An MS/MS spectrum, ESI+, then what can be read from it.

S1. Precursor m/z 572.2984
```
57.0706, 18 C4H9+
60.0452, 9 C2H6NO+
67.0549, 23 C5H7+
71.0862, 14 C5H11+
79.0549, 12 C6H7+
81.0704, 24 C6H9+
85.1017, 13 C6H13+
86.0969, 14 C5H12N+
88.0398, 64 C3H6NO2+
91.0547, 11 C7H7+
95.0859, 16 C7H11+
98.9845, 43 H4O4P+
104.1073, 42 C5H14NO+
105.0702, 11 C8H9+
106.0501, 31 C3H8NO3+
119.0858, 10 C9H11+
155.0103, 37 C3H8O5P+
173.0210, 14 C3H10O6P+
184.0733, 42 C5H15NO4P+
313.2733, 100 C19H37O3+
314.2769, 13
387.2895, 24 C25H39O3+
```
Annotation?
Tentatively the lipid LPS 22:5 (C28H46NO9P, [M+H]+). A better scan would help confirm this. Estimated probability 0.50. Retention time: 5.2 min.

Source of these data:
Species: Homo sapiens
Instrument: Q Exactive
Study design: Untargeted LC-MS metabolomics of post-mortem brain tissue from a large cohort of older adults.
Sample metadata: material: brain tissue
Data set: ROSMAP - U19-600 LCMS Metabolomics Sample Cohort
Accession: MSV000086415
